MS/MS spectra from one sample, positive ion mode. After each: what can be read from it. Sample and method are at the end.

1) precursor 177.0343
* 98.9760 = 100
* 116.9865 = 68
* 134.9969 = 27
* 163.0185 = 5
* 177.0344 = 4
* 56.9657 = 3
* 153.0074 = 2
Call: Probably not a sample metabolite as such: calcium adduct ion, CaC7H9N2O+. RT 2.1 min.

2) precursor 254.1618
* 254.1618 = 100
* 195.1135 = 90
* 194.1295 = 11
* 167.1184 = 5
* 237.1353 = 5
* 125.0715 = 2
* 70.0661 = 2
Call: [M+H]+ of C11H19N5O2; a weak lead is Verpacamide A, NC(N)=NCCCC1NC(=O)C2CCCN2C1=O or something close to it. Likely class: Carboxylic acids and derivatives. RT 2.1 min.
Ranked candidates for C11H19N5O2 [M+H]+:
- Verpacamide A, NC(N)=NCCCC1NC(=O)C2CCCN2C1=O: 0.60
- something else: 0.40
Peak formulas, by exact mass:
- m/z 167.1184 C9H15N2O+
- m/z 194.1295 C10H16N3O+
- m/z 195.1135 C10H15N2O2+
- m/z 237.1353 C11H17N4O2+
- m/z 254.1618 C11H20N5O2+ (precursor)

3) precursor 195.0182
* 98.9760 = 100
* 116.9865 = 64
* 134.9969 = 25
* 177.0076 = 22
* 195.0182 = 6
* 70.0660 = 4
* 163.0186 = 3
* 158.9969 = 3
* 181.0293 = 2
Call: Probably not a sample metabolite as such: calcium adduct ion, CaC4H11O6+. RT 2.1 min.

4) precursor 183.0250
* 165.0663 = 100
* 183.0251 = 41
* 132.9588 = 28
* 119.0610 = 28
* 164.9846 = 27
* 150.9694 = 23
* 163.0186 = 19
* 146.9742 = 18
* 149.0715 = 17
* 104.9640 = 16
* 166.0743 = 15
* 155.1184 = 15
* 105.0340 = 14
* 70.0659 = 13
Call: Losses from the precursor: HF to 163.0186. RT 2.1 min.

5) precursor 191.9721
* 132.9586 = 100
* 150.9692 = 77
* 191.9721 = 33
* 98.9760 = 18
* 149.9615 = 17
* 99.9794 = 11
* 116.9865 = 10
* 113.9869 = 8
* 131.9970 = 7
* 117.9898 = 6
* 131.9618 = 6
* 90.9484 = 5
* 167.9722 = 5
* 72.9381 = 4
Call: Likely inorganic or metal-containing ion. RT 2.1 min.

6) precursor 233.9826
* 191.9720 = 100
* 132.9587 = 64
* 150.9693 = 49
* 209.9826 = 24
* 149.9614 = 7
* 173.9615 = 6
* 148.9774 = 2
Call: Likely inorganic or metal-containing ion. RT 2.1 min.

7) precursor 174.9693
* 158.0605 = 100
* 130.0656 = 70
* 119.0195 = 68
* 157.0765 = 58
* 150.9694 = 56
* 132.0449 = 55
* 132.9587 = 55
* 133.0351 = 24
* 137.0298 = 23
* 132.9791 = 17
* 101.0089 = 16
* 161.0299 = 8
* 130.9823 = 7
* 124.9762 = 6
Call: Likely inorganic or metal-containing ion. This scan alone may not settle the call. RT 2.1 min.

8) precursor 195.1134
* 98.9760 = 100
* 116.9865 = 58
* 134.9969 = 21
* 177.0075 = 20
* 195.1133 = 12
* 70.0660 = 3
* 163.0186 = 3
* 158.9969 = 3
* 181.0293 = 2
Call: Ion formula probably C10H15N2O2+. Some main peaks are unassigned, so the spectrum may be mixed. RT 2.2 min.

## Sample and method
Organism or sample type: Pseudomonas putida
Acquired on: Q Exactive
Study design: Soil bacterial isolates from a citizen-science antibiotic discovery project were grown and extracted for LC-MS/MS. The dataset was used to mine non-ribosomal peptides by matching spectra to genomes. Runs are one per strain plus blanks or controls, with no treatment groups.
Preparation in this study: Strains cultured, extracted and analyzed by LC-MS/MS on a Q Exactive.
Strain: 16YSM-E48
Title: Tiny Earth JGI strains Batch 1
